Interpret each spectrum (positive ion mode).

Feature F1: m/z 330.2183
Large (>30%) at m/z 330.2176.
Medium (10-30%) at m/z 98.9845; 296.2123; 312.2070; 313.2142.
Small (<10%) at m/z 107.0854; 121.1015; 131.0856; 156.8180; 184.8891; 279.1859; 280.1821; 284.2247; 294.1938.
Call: Tentative formulas, best first: C19H28N3O2+ 0.60. Top candidate: [M+H]+ of C19H27N3O2. Assuming C19H28N3O2+: assigned ions: 312.2070 C19H26N3O+, 280.1821 C18H22N3+, 131.0856 C10H11+, 121.1015 C9H13+. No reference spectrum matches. RT 6.9 min.

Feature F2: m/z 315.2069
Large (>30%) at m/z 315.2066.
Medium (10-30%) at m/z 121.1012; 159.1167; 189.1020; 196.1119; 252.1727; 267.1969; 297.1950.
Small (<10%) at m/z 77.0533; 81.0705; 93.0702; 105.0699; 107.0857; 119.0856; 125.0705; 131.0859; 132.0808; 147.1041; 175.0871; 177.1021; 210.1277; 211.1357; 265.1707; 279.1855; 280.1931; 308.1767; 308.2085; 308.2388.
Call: Neutral losses: 2 H2O to 279.1855. Fragments with one fitting formula: 159.1167 C12H15+, 121.1012 C9H13+, 105.0699 C8H9+. Formula: undetermined. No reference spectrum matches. RT 7.1 min.

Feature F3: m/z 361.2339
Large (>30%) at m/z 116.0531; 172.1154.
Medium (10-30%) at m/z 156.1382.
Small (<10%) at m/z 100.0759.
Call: Ion formula probably C18H37N2OS2+. (p = 0.57). RT 7.2 min.
Possible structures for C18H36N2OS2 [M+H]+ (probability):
- CCCCN(CCCC)C(=S)OC(=S)N(CCCC)CCCC (in silico), p=14%
- not listed, p=86%

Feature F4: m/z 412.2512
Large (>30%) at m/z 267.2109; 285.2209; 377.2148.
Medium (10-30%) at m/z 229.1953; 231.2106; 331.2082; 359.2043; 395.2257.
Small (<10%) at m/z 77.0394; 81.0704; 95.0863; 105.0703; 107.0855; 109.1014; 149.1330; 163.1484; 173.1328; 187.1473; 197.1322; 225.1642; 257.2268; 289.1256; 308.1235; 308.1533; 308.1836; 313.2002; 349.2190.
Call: Neutral losses: NH3 to 395.2257, H2O + NH3 to 377.2148. Fragment formulas: 395.2257 C22H35O4S+, 377.2148 C22H33O3S+, 359.2043 C22H31O2S+, 285.2209 C20H29O+, 267.2109 C20H27+, 229.1953 C17H25+. Ion formula probably C22H38NO4S+. (p = 0.57). RT 6.8 min.

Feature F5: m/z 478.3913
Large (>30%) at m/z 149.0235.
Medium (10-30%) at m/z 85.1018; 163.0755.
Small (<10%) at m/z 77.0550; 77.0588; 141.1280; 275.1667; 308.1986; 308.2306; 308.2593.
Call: Ion formula probably C29H52NO4+. This scan alone may not settle the call. (p = 0.88). RT 6.8 min.

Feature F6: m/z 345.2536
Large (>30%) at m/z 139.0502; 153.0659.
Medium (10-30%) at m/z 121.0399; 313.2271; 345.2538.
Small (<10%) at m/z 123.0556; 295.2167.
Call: Neutral losses: CH4O to 313.2271. Ion formula probably C21H33N2O2+. (p = 0.62). RT 6.9 min.

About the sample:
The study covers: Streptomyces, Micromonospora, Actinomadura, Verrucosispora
MS platform: Q Exactive
Sample: time: 7 days; strain: PTE-046; medium: medium A1; extract: ethyl acetate; material: bacterial culture crude extract; method: Q Exactive, C18, positive mode
Title: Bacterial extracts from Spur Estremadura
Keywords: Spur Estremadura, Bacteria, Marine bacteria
